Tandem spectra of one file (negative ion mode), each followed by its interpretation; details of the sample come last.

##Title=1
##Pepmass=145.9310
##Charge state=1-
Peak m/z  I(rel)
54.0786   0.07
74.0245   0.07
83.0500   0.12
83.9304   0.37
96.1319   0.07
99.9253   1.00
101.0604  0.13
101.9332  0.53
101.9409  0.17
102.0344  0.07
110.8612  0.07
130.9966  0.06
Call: Reads as inorganic or metal-containing ion. (p = 0.80). Observed at 4.6 min. Energy setting: 35.

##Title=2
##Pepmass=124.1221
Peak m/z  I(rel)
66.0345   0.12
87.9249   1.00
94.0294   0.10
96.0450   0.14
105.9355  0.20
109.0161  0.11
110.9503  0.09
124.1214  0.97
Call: Unassigned. Observed at 4.7 min. Energy setting: 35.

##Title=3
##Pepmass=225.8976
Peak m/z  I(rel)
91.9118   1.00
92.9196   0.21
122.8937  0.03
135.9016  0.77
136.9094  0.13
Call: Reads as inorganic or metal-containing ion. (p = 0.80). Observed at 4.7 min. Energy setting: 35.

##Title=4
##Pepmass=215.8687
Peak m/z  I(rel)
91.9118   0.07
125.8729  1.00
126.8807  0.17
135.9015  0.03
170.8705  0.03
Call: Reads as inorganic or metal-containing ion. (p = 0.80). Observed at 4.7 min. Energy setting: 35.

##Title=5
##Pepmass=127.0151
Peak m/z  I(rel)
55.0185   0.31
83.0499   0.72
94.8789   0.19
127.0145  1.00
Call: Ion C4H3N2O3-, likely [M-H]- of C4H4N2O3; structure open. The spectrum may be mixed. Observed at 4.8 min. Energy setting: 35.

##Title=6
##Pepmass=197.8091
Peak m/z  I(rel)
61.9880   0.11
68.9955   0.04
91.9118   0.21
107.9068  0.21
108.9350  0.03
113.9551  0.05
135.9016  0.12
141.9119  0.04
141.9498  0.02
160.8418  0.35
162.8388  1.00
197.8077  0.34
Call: Reads as inorganic or metal-containing ion. (p = 0.80). Observed at 4.8 min. Energy setting: 35.

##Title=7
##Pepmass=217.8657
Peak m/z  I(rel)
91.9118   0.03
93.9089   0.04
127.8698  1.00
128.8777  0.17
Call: Reads as inorganic or metal-containing ion. (p = 0.80). Observed at 4.8 min. Energy setting: 35.

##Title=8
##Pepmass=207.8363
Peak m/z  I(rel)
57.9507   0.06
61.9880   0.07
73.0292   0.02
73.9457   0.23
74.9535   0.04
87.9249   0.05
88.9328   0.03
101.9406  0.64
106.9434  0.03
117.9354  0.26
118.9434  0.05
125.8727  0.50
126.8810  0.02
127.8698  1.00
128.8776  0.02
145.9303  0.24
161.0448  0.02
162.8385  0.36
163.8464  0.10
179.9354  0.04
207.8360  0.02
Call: Reads as inorganic or metal-containing ion. (p = 0.80) The spectrum may be mixed. Observed at 4.8 min. Energy setting: 35.

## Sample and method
Species: Homo sapiens
MS platform: Thermo Orbitrap Fusion Lumos Tribrid
Method: reversed-phase negative mode
Material: pre-infusion CD19 CAR-T cells
Clinical group: leukemia
Sample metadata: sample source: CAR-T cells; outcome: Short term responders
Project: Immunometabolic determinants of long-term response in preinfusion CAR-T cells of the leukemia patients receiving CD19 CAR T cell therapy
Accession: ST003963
